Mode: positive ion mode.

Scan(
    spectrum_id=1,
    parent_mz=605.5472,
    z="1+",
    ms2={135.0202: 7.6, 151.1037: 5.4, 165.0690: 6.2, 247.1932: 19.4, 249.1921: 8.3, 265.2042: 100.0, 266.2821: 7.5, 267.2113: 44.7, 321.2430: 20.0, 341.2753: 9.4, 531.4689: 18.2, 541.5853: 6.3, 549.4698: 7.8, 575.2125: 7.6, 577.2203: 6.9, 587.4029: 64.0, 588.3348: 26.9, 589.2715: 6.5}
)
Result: The ion is C39H73O4+. This scan alone may not settle the call. Retention 13.0 min.

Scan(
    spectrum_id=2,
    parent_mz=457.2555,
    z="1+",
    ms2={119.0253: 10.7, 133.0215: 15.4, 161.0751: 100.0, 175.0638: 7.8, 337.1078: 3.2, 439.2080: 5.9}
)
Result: Ion formula probably C27H37O6+. This scan alone may not settle the call. Much of the strong signal is not assigned to this ion. Retention 13.1 min.

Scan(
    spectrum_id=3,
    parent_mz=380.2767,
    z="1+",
    ms2={230.2763: 2.7, 240.1818: 3.3, 281.0691: 7.0, 291.1895: 5.9, 298.2721: (100.0, "C18H36NO2+ (C4H2O2 lost)"), 299.3002: 6.2, 324.1649: 11.7, 325.0768: 4.1, 333.2654: 5.5, 334.2126: (40.9, "C20H30O4+•"), 335.2147: 2.7, 337.2073: 4.6, 344.4073: 3.1, 345.2490: 8.4, 351.2462: 2.8, 352.2286: 3.8, 362.2217: 32.9, 363.2019: 44.0}
)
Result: Ion formula probably C22H38NO4+. Retention 13.2 min.

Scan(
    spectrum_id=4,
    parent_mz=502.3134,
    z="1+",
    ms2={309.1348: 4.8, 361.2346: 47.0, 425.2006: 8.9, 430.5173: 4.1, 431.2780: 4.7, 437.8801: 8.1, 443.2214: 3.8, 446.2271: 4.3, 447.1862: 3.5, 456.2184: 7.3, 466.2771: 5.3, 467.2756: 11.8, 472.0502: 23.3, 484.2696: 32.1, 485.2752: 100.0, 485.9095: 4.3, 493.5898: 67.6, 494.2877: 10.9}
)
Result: Ion formula probably C29H44NO6+. This scan alone may not settle the call. Retention 13.2 min.

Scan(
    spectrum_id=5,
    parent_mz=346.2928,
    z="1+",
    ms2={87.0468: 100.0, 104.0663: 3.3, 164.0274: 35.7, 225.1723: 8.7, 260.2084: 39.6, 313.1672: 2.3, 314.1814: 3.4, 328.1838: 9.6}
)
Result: The ion is C19H40NO4+. This scan alone may not settle the call. Much of the strong signal is not assigned to this ion. Retention 13.3 min.

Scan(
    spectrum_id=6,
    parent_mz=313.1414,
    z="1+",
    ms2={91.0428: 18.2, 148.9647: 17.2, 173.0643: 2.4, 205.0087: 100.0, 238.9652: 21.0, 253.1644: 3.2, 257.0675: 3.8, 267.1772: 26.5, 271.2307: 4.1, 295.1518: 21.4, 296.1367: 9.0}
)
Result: The ion is C19H21O4+. This scan alone may not settle the call. Much of the strong signal is not assigned to this ion. Retention 13.5 min.

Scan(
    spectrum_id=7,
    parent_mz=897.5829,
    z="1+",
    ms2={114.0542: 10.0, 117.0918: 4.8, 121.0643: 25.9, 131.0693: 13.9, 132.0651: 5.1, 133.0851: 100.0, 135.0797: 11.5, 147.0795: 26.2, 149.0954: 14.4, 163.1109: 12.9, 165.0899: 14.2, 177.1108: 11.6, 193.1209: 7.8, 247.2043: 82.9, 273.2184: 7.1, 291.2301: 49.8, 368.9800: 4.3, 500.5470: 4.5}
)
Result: Low-mass fragments fit 132.0651 C5H10NO3+, 114.0542 C5H8NO2+. Retention 13.6 min.

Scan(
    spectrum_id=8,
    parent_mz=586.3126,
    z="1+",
    ms2={103.0384: (4.7, "C4H7O3+"), 107.0486: 2.8, 133.0640: (12.2, "C9H9O+"), 135.0796: (100.0, "C9H11O+"), 173.0950: (12.4, "C12H13O+"), 191.1055: (4.3, "C12H15O2+"), 285.1468: (45.5, "C18H21O3+"), 325.1779: (43.4, "C21H25O3+"), 419.2191: (5.3, "C27H31O4+ (C9H13NO2 lost)"), 569.2865: (39.2, "C36H41O6+ (NH3 lost)")}
)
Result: [M+NH4]+ of C36H40O6; a weak lead is CC(C)(c1ccc(O)cc1)c1ccc(OCC(O)COc2ccc(C(C)(C)c3ccc(OCC4CO4)cc3)cc2)cc1 or something close to it. Retention 13.8 min.
Structure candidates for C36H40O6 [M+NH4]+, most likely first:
- CC(C)(c1ccc(O)cc1)c1ccc(OCC(O)COc2ccc(C(C)(C)c3ccc(OCC4CO4)cc3)cc2)cc1: 22%
- CC1(C)c2ccc(cc2)OCC(O)COc2ccc(cc2)C(C)(C)c2ccc(cc2)OCC(O)COc2ccc1cc2: 22%
- other: 56%

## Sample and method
Source: Homo sapiens
Acquired on: LTQ Orbitrap Velos
Preparation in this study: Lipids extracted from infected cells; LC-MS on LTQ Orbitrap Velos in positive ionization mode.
Sample: material: cells; time: 36 h post-infection; treatment: mock infection; dose: MOI 5; strain: 2B4; method: lipidomics, positive ionization, LTQ Orbitrap Velos
Title: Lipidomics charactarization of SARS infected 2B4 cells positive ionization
